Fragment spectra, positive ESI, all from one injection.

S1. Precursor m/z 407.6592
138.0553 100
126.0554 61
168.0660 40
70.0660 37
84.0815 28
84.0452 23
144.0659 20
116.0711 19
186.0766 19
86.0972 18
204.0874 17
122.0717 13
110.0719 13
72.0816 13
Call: Low-mass fragments fit 144.0659 C6H10NO3+, 116.0711 C5H10NO2+, 86.0972 C5H12N+, 84.0815 C5H10N+, 84.0452 C4H6NO+, 72.0816 C4H10N+, 70.0660 C4H8N+. Often a marker: 86.0972 (leucine or isoleucine immonium), 84.0815 (lysine or pipecolate immonium), 84.0452 (glutamate or glutamine fragment); isomers are possible. No confident formula. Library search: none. Elutes at 510 s.

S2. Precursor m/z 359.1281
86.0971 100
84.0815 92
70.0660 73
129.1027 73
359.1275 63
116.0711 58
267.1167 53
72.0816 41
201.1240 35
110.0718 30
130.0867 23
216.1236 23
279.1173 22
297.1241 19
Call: Low-mass fragments fit 116.0711 C5H10NO2+, 86.0971 C5H12N+, 84.0815 C5H10N+, 72.0816 C4H10N+, 70.0660 C4H8N+. Often a marker: 86.0971 (leucine or isoleucine immonium), 84.0815 (lysine or pipecolate immonium), 70.0660 (proline immonium); isomers are possible. No confident formula. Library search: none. Elutes at 527 s.

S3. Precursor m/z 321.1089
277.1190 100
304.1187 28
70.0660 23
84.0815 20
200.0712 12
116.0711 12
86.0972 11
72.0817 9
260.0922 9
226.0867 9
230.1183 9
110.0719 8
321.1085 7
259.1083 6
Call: Mass differences fit CO2 to 277.1190. Low-mass fragments fit 116.0711 C5H10NO2+, 86.0972 C5H12N+, 84.0815 C5H10N+, 72.0817 C4H10N+, 70.0660 C4H8N+. Often a marker: 84.0815 (lysine or pipecolate immonium), 70.0660 (proline immonium); isomers are possible. Formula candidates: C15H17N2O6+ 0.38. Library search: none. Elutes at 519 s.

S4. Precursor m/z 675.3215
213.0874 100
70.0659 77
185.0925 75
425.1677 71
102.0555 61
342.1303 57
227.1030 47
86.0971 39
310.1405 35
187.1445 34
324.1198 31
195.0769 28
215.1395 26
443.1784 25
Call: Low-mass fragments fit 102.0555 C4H8NO2+, 86.0971 C5H12N+, 70.0659 C4H8N+. Often a marker: 86.0971 (leucine or isoleucine immonium), 70.0659 (proline immonium); isomers are possible. No confident formula. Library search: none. Elutes at 522 s.

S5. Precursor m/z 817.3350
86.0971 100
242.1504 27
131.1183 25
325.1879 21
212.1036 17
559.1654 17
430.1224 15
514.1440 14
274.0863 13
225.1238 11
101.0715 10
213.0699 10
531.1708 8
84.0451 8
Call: Low-mass fragments fit 101.0715 C4H9N2O+, 86.0971 C5H12N+, 84.0451 C4H6NO+. Often a marker: 86.0971 (leucine or isoleucine immonium); isomers are possible. No confident formula. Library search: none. Elutes at 511 s.

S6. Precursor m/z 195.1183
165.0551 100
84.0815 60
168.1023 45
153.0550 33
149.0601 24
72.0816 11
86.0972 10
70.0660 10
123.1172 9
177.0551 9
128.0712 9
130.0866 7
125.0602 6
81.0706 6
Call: Low-mass fragments fit 86.0972 C5H12N+, 72.0816 C4H10N+. No confident formula. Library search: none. Elutes at 533 s.

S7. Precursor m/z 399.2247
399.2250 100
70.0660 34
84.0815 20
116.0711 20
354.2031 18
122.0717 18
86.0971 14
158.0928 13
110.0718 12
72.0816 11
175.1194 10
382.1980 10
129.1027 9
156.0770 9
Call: C18H31N4O6+; most likely C18H30N4O6 as [M+H]+. No structure assigned. Elutes at 506 s.
Peaks: 70.0660 C4H8N+ | 72.0816 C4H10N+ | 84.0815 C5H10N+ | 86.0971 C5H12N+ | 110.0718 C5H8N3+ | 116.0711 C5H10NO2+ | 122.0717 C6H8N3+ | 129.1027 C6H13N2O+ | 156.0770 C6H10N3O2+ | 158.0928 C6H12N3O2+ | 175.1194 C6H15N4O2+ | 354.2031 C17H28N3O5+ (CH3NO lost) | 382.1980 C18H28N3O6+ (NH3 lost) | 399.2250 precursor

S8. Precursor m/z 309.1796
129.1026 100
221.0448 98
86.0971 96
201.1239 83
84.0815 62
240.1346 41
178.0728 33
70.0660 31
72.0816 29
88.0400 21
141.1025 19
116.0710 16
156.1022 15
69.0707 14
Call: Ion formula probably C16H25N2O4+. A better scan would help confirm this. Elutes at 529 s.
Peaks: 69.0707 C5H9+ | 70.0660 C4H8N+ | 72.0816 C4H10N+ | 84.0815 C5H10N+ | 86.0971 C5H12N+ | 88.0400 C3H6NO2+ | 116.0710 C5H10NO2+ | 129.1026 C6H13N2O+ | 141.1025 C7H13N2O+ | 156.1022 C8H14NO2+ | 201.1239 C9H17N2O3+

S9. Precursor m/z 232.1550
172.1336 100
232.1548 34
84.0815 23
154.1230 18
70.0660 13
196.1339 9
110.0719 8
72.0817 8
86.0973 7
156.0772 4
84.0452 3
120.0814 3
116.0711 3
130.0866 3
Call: Ion formula probably C11H22NO4+. The call may need more than this one scan. Elutes at 520 s.
Peaks: 70.0660 C4H8N+ | 72.0817 C4H10N+ | 84.0815 C5H10N+ | 86.0973 C5H12N+ | 154.1230 C9H16NO+ (C2H6O3 lost) | 172.1336 C9H18NO2+ (C2H4O2 lost) | 196.1339 C11H18NO2+ (2 H2O lost) | 232.1548 precursor

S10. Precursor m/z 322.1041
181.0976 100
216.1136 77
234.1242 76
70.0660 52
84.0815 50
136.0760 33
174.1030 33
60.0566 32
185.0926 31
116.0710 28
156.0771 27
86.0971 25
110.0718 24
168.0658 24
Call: Formula candidates: C14H16N3O6+ 0.84. If right, neutral C14H15N3O6, [M+H]+. If C14H16N3O6+: peaks explained: 234.1242 C12H16N3O2+, 216.1136 C12H14N3O+, 185.0926 C8H13N2O3+, 181.0976 C9H13N2O2+, 174.1030 C10H12N3+, 168.0658 C8H10NO3+, 156.0771 C6H10N3O2+, 136.0760 C8H10NO+, 116.0710 C5H10NO2+, 110.0718 C5H8N3+, 84.0815 C5H10N+, 70.0660 C4H8N+. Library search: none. Elutes at 504 s.

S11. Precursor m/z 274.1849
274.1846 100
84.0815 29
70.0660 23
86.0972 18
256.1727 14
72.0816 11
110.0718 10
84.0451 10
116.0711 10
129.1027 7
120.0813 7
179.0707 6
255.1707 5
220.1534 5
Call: Mass differences fit 3 H2O to 220.1534. Low-mass fragments fit 116.0711 C5H10NO2+, 86.0972 C5H12N+, 84.0815 C5H10N+, 84.0451 C4H6NO+, 72.0816 C4H10N+, 70.0660 C4H8N+. Often a marker: 86.0972 (leucine or isoleucine immonium), 84.0815 (lysine or pipecolate immonium), 84.0451 (glutamate or glutamine fragment); isomers are possible. Formula candidates: C14H28NO2S+ 0.17. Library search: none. Elutes at 528 s.

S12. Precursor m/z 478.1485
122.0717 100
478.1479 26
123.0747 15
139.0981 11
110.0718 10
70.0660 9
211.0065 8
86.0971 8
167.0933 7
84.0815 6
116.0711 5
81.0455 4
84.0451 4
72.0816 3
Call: Low-mass fragments fit 139.0981 C6H11N4+, 122.0717 C6H8N3+, 86.0971 C5H12N+, 84.0815 C5H10N+, 70.0660 C4H8N+. No confident formula. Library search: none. Elutes at 528 s.

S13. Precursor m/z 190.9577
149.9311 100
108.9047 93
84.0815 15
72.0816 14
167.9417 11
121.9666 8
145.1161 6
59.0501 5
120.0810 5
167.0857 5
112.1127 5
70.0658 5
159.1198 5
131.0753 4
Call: No confident formula. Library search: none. Elutes at 530 s.

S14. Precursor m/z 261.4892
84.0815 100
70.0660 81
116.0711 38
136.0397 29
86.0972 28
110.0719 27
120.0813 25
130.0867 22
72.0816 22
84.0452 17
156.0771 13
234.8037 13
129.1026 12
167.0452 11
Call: No confident formula. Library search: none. Elutes at 507 s.

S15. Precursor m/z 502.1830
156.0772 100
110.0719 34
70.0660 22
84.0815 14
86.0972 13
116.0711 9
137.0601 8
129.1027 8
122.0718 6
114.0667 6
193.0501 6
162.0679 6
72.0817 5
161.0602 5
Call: Low-mass fragments fit 156.0772 C6H10N3O2+, 116.0711 C5H10NO2+, 86.0972 C5H12N+, 84.0815 C5H10N+, 72.0817 C4H10N+, 70.0660 C4H8N+. Often a marker: 70.0660 (proline immonium); isomers are possible. No confident formula. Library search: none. Elutes at 513 s.

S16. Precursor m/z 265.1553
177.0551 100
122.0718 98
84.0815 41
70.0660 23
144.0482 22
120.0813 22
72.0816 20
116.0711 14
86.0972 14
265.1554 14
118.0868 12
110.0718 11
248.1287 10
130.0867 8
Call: Tentatively Feruloylputrescine, COc1cc(C=CC(=O)NCCCCN)ccc1O (C14H20N2O3, [M+H]+). Class: Cinnamic acids and derivatives. Elutes at 506 s.
Peaks: 70.0660 C4H8N+ | 72.0816 C4H10N+ | 84.0815 C5H10N+ | 86.0972 C5H12N+ | 116.0711 C5H10NO2+ | 118.0868 C5H12NO2+ | 120.0813 C8H10N+ | 130.0867 C6H12NO2+ | 177.0551 C10H9O3+ (C4H12N2 lost) | 248.1287 C14H18NO3+ (NH3 lost) | 265.1554 precursor
Structure candidates for C14H20N2O3 [M+H]+, most likely first: Feruloylputrescine, COc1cc(C=CC(=O)NCCCCN)ccc1O, p=0.64 | COc1ccc(C=CC(=O)NCCCCN)cc1O, p=0.07 | other, p=0.29

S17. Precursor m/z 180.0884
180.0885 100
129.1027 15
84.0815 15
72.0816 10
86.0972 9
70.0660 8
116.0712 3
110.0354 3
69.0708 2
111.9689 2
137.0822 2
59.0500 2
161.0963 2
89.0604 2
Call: Ion formula probably C7H10N5O+. The call may need more than this one scan. Elutes at 512 s.

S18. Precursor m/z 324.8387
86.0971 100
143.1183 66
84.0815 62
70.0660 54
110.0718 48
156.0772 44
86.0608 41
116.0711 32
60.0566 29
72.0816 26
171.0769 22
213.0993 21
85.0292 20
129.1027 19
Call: Low-mass fragments fit 116.0711 C5H10NO2+, 86.0971 C5H12N+, 86.0608 C4H8NO+, 85.0292 C4H5O2+, 84.0815 C5H10N+, 72.0816 C4H10N+, 70.0660 C4H8N+. Often a marker: 86.0971 (leucine or isoleucine immonium), 84.0815 (lysine or pipecolate immonium), 70.0660 (proline immonium); isomers are possible. No confident formula. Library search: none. Elutes at 511 s.

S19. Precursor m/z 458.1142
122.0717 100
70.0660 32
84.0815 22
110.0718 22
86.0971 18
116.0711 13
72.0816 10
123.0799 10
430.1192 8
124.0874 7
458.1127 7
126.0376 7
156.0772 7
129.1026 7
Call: Low-mass fragments fit 156.0772 C6H10N3O2+, 122.0717 C6H8N3+, 116.0711 C5H10NO2+, 86.0971 C5H12N+, 84.0815 C5H10N+, 72.0816 C4H10N+, 70.0660 C4H8N+. Often a marker: 86.0971 (leucine or isoleucine immonium), 84.0815 (lysine or pipecolate immonium), 70.0660 (proline immonium); isomers are possible. Formula candidates: C28H16N3O4+ 0.15; C20H20N5O6S+ 0.14. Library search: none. Elutes at 505 s.

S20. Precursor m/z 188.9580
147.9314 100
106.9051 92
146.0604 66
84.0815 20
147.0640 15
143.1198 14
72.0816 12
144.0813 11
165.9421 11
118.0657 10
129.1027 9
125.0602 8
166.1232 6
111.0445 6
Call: No confident formula. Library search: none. Elutes at 530 s.

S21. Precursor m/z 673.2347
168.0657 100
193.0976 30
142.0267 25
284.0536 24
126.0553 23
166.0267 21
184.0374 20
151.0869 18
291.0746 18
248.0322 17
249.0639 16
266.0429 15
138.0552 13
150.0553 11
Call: Formula candidates: C24H42N4O16P+ 0.12. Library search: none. Elutes at 509 s.

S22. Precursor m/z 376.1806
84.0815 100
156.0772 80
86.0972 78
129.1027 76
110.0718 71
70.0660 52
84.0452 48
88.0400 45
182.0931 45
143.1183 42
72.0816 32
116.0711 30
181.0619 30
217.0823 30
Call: Low-mass fragments fit 156.0772 C6H10N3O2+, 116.0711 C5H10NO2+, 88.0400 C3H6NO2+, 86.0972 C5H12N+, 84.0815 C5H10N+, 84.0452 C4H6NO+, 72.0816 C4H10N+, 70.0660 C4H8N+. Often a marker: 86.0972 (leucine or isoleucine immonium), 84.0815 (lysine or pipecolate immonium), 84.0452 (glutamate or glutamine fragment); isomers are possible. No confident formula. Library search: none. Elutes at 523 s.

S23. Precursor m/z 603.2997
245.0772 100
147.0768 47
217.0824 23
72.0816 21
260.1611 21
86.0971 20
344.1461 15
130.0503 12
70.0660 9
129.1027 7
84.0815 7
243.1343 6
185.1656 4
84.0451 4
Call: C25H43N6O11+; most likely C25H42N6O11 as [M+H]+. No structure assigned. Class: Polypeptides. A better scan would help confirm this. Elutes at 515 s.
Peaks: 70.0660 C4H8N+ | 72.0816 C4H10N+ | 84.0815 C5H10N+ | 86.0971 C5H12N+ | 129.1027 C6H13N2O+ | 130.0503 C5H8NO3+ | 147.0768 C5H11N2O3+ | 185.1656 C10H21N2O+ | 217.0824 C8H13N2O5+ | 243.1343 C11H19N2O4+ | 245.0772 C9H13N2O6+ | 260.1611 C11H22N3O4+ | 344.1461 C14H22N3O7+

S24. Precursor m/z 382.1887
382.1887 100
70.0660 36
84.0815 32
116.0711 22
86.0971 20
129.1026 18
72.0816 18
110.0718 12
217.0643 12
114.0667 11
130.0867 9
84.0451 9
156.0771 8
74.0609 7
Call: Low-mass fragments fit 156.0771 C6H10N3O2+, 116.0711 C5H10NO2+, 86.0971 C5H12N+, 84.0815 C5H10N+, 84.0451 C4H6NO+, 74.0609 C3H8NO+, 72.0816 C4H10N+, 70.0660 C4H8N+. Often a marker: 86.0971 (leucine or isoleucine immonium), 84.0815 (lysine or pipecolate immonium), 84.0451 (glutamate or glutamine fragment); isomers are possible. Formula candidates: C20H24N5O3+ 0.16. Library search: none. Elutes at 519 s.

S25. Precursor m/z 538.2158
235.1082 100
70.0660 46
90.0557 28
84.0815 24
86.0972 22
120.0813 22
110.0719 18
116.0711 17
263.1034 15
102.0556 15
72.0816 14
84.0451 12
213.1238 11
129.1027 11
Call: Low-mass fragments fit 120.0813 C8H10N+, 116.0711 C5H10NO2+, 102.0556 C4H8NO2+, 90.0557 C3H8NO2+, 86.0972 C5H12N+, 84.0815 C5H10N+, 84.0451 C4H6NO+, 72.0816 C4H10N+, 70.0660 C4H8N+. Often a marker: 120.0813 (phenylalanine immonium), 86.0972 (leucine or isoleucine immonium), 84.0815 (lysine or pipecolate immonium); isomers are possible. No confident formula. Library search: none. Elutes at 522 s.

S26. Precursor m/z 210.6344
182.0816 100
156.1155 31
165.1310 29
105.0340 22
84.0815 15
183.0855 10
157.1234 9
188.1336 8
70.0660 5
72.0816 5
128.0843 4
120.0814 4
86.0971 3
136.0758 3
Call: No confident formula. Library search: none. Elutes at 515 s.

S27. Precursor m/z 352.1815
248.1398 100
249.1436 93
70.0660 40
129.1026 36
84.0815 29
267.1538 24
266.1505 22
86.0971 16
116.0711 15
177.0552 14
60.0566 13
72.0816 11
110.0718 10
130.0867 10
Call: Low-mass fragments fit 116.0711 C5H10NO2+, 86.0971 C5H12N+, 84.0815 C5H10N+, 72.0816 C4H10N+, 70.0660 C4H8N+. Often a marker: 86.0971 (leucine or isoleucine immonium), 84.0815 (lysine or pipecolate immonium), 70.0660 (proline immonium); isomers are possible. No confident formula. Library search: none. Elutes at 514 s.

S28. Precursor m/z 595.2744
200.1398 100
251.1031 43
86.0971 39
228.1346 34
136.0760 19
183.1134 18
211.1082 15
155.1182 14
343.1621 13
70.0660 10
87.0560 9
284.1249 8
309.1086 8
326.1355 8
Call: Low-mass fragments fit 87.0560 C3H7N2O+, 86.0971 C5H12N+, 70.0660 C4H8N+. Often a marker: 86.0971 (leucine or isoleucine immonium); isomers are possible. No confident formula. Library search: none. Elutes at 518 s.

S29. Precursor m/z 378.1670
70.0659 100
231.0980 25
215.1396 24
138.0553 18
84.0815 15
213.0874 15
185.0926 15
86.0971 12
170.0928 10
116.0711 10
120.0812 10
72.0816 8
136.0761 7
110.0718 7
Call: [M+H]+ of C18H23N3O6; a weak lead is Pro-Asp-Phe, O=C(O)CC(NC(=O)C1CCCN1)C(=O)NC(Cc1ccccc1)C(=O)O or something close to it. Elutes at 519 s.
Peaks: 70.0659 C4H8N+ | 72.0816 C4H10N+ | 84.0815 C5H10N+ | 86.0971 C5H12N+ | 110.0718 C5H8N3+ | 116.0711 C5H10NO2+ | 120.0812 C8H10N+ | 136.0761 C8H10NO+ | 138.0553 C7H8NO2+ | 170.0928 C7H12N3O2+ | 185.0926 C8H13N2O3+ | 213.0874 C9H13N2O4+ | 215.1396 C10H19N2O3+ | 231.0980 C9H15N2O5+
Structure candidates for C18H23N3O6 [M+H]+, most likely first: Pro-Asp-Phe, O=C(O)CC(NC(=O)C1CCCN1)C(=O)NC(Cc1ccccc1)C(=O)O, p=0.59 | other, p=0.41

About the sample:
Species: Mus musculus
Acquired on: Q-Exactive
Study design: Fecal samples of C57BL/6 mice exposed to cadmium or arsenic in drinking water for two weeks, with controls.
Method: nanoLC Q-Exactive positive DDA
Medium: drinking water
Time: 2 weeks exposure
Strain: C57BL/6
Material: feces
Dataset: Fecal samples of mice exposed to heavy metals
